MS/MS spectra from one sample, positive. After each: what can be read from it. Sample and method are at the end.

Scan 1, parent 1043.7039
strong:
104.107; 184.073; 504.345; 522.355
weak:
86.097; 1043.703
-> The ion is C52H105N2O14P2+. Likely class: Glycerophospholipids. (p = 0.99). Retention 435 s.
Fragment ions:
- 104.107 = C5H14NO+
- 184.073 = C5H15NO4P+
- 504.345 = C26H51NO6P+
- 1043.703 = C52H105N2O14P2+ (precursor)

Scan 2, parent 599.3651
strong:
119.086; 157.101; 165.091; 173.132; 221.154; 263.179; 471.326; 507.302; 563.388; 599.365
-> Small ions: 173.132 C13H17+, 157.101 C12H13+, 119.086 C9H11+. No formula scored well. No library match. Retention 467 s.

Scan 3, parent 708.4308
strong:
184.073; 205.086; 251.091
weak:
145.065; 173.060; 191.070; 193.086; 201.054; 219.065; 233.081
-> Likely formula C38H58O11 ([M+NH4]+, ion C38H62NO11+). (p = 0.70). Retention 489 s.
Fragment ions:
- 145.065 = C10H9O+
- 173.060 = C11H9O2+
- 184.073 = C9H12O4+•
- 191.070 = C11H11O3+
- 193.086 = C11H13O3+
- 201.054 = C12H9O3+
- 205.086 = C12H13O3+
- 219.065 = C12H11O4+
- 233.081 = C13H13O4+
- 251.091 = C13H15O5+

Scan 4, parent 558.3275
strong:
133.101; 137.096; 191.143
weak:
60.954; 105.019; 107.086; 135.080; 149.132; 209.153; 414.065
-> Tentative composition C28H48NO10+. This ion alone may not settle the call. (p = 0.73). Retention 404 s.
Fragment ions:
- 105.019 = C3H5O4+
- 107.086 = C8H11+
- 133.101 = C10H13+
- 135.080 = C9H11O+
- 137.096 = C9H13O+
- 149.132 = C11H17+
- 191.143 = C13H19O+
- 209.153 = C13H21O2+

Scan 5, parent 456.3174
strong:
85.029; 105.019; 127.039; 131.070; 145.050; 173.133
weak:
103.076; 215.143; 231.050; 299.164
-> Likely formula C21H42O9 ([M+NH4]+, ion C21H46NO9+). This scan alone may not settle the call. (p = 0.91). Retention 381 s.
Fragment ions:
- 85.029 = C4H5O2+
- 103.076 = C5H11O2+
- 105.019 = C3H5O4+
- 127.039 = C6H7O3+
- 131.070 = C6H11O3+
- 145.050 = C6H9O4+
- 173.133 = C13H17+
- 215.143 = C15H19O+
Ranked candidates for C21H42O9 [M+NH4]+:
- 0.14 CC(O)COC(C)COC(C)COC(C)COC(C)COC(C)COC(C)C(=O)O (in silico)
- 0.04 CC(O)COC(C)COC(C)COC(C)COC(C)COC(C)COCCC(=O)O
- 0.82 other

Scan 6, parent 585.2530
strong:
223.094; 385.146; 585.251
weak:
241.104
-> Tentative composition C26H42NaO13+. This scan alone may not settle the call. (p = 0.68). Retention 380 s.
Fragment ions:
- 223.094 = C10H16NaO4+
- 385.146 = C16H26NaO9+
- 585.251 = C26H42NaO13+ (precursor)

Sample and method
Source: Oxalis triangularis
Instrument: Orbitrap Fusion
Setting: botanical garden, adult live plants
Material: leaf
Dataset: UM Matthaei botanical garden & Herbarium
Tags: Plant peptides
MassIVE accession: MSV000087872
